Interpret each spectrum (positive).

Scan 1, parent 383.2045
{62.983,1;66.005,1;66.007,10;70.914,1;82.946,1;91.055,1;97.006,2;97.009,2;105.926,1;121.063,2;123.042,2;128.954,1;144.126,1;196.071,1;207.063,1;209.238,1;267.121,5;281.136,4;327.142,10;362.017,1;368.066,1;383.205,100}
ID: [M+Na]+ of C18H32O7; probably Tributyl citrate, CCCCOC(=O)CC(O)(CC(=O)OCCCC)C(=O)OCCCC or a near isomer. Likely class: Carboxylic acids and derivatives. (p = 0.73). RT 25.2 min. CE 27.5.
Assigned peaks: 91.055: C7H7+ | 121.063: C6H10NaO+ | 123.042: C5H8NaO2+ | 207.063: C9H12NaO4+ loss of C9H20O3 | 267.121: C12H20NaO5+ loss of C6H12O2 | 281.136: C13H22NaO5+ loss of C5H10O2 | 327.142: C14H24NaO7+ loss of C4H8 | 383.205: C18H32NaO7+ precursor
Ranked candidates for C18H32O7 [M+Na]+: Tributyl citrate, CCCCOC(=O)CC(O)(CC(=O)OCCCC)C(=O)OCCCC, p=0.22 | tris(2-methylpropyl) 2-hydroxypropane-1,2,3-tricarboxylate, CC(C)COC(=O)CC(O)(CC(=O)OCC(C)C)C(=O)OCC(C)C, p=0.13 | dibutyl 2-(1-butylperoxyethenyl)-2-hydroxybutanedioate, C=C(OOCCCC)C(O)(CC(=O)OCCCC)C(=O)OCCCC, p=0.04 | other, p=0.61

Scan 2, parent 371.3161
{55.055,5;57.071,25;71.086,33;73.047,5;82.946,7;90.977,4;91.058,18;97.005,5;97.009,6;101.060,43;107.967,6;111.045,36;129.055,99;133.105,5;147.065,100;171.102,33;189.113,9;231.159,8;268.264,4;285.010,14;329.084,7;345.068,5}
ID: Likely Di(2-ethylhexyl) adipate, CCCCC(CC)COC(=O)CCCCC(=O)OCC(CC)CCCC (C22H42O4, [M+H]+). Likely class: Fatty Acyls. (p = 0.85). RT 25.2 min. CE 27.5.
Assigned peaks: 55.055: C4H7+ | 57.071: C4H9+ | 71.086: C5H11+ | 101.060: C5H9O2+ | 111.045: C6H7O2+ | 129.055: C6H9O3+ | 147.065: C6H11O4+ | 171.102: C9H15O3+ | 189.113: C9H17O4+ loss of C13H26 | 231.159: C12H23O4+ loss of C10H20
Ranked candidates for C22H42O4 [M+H]+: Di(2-ethylhexyl) adipate, CCCCC(CC)COC(=O)CCCCC(=O)OCC(CC)CCCC, p=0.85 | other, p=0.15

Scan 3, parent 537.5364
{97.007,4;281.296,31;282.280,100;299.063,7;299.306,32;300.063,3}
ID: [M+H]+ of C34H68N2O2; probably N-[2-(hexadecanoylamino)ethyl]hexadecanamide, CCCCCCCCCCCCCCCC(=O)NCCNC(=O)CCCCCCCCCCCCCCC or a near isomer. Likely class: Fatty Acyls. (p = 0.73). RT 25.3 min. CE 27.5.
Assigned peaks: 281.296: C18H37N2+ | 282.280: C18H36NO+ | 299.306: C18H39N2O+
Ranked candidates for C34H68N2O2 [M+H]+: N-[2-(hexadecanoylamino)ethyl]hexadecanamide, CCCCCCCCCCCCCCCC(=O)NCCNC(=O)CCCCCCCCCCCCCCC, p=0.73 | 2-hexyl-N-[2-(2-hexyldecanoylamino)ethyl]decanamide, CCCCCCCCC(CCCCCC)C(=O)NCCNC(=O)C(CCCCCC)CCCCCCCC, p=0.04 | other, p=0.23

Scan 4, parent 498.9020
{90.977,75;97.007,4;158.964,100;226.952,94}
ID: Probably not a sample metabolite as such: salt cluster ion, C7H3O10F6Na6+. (p = 0.96). RT 25.3 min. CE 27.5.

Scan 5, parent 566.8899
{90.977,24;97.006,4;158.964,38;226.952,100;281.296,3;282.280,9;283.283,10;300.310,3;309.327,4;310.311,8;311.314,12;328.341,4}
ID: Probably not a sample metabolite as such: salt cluster ion, C8O8F12Na5+. (p = 0.82). RT 25.3 min. CE 27.5.

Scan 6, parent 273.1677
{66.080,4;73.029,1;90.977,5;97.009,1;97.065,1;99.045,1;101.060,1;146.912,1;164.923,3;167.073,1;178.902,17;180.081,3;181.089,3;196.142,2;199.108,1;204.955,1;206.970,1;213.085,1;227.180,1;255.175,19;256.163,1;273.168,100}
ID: Composition C12H26NaO5+; not identified further. This ion alone may not settle the call. The spectrum may be mixed. RT 25.3 min. CE 27.5.

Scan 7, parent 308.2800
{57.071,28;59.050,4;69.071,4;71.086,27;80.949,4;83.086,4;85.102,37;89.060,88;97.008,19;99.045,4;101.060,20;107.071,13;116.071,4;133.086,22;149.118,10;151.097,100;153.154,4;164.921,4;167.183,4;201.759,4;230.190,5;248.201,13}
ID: Tentatively 2-[2-(2-decoxyethoxy)ethoxy]ethanol, CCCCCCCCCCOCCOCCOCCO or a related isomer (C16H34O4, [M+NH4]+). Likely class: Organooxygen compounds. (p = 0.51). RT 25.3 min. CE 27.5.
Assigned peaks: 57.071: C4H9+ | 59.050: C3H7O+ | 69.071: C5H9+ | 71.086: C5H11+ | 85.102: C6H13+ | 99.045: C5H7O2+ | 101.060: C5H9O2+ | 107.071: C4H11O3+ | 149.118: C7H17O3+ loss of C9H21NO | 151.097: C6H15O4+ loss of C10H23N
Ranked candidates for C16H34O4 [M+NH4]+: 2-[2-(2-decoxyethoxy)ethoxy]ethanol, CCCCCCCCCCOCCOCCOCCO, p=0.39 | 2-[2-(2-decan-2-yloxyethoxy)ethoxy]ethanol, CCCCCCCCC(C)OCCOCCOCCO, p=0.18 | other, p=0.43

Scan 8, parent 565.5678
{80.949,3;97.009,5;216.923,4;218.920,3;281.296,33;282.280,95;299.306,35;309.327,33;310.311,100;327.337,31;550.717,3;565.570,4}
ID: [M+H]+ of C36H72N2O2; probably N-[2-(hexadecanoylamino)ethyl]octadecanamide, CCCCCCCCCCCCCCCCCC(=O)NCCNC(=O)CCCCCCCCCCCCCCC or a near isomer. Likely class: Fatty Acyls. (p = 0.72). RT 25.3 min. CE 27.5.
Assigned peaks: 281.296: C18H37N2+ | 282.280: C18H36NO+ | 299.306: C18H39N2O+ | 309.327: C20H41N2+ | 310.311: C20H40NO+ | 327.337: C20H43N2O+ | 565.570: C36H73N2O2+ precursor
Ranked candidates for C36H72N2O2 [M+H]+: N-[2-(hexadecanoylamino)ethyl]octadecanamide, CCCCCCCCCCCCCCCCCC(=O)NCCNC(=O)CCCCCCCCCCCCCCC, p=0.72 | other, p=0.28

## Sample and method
MS platform: Thermo Q Exactive Orbitrap
Run type: blank
Method: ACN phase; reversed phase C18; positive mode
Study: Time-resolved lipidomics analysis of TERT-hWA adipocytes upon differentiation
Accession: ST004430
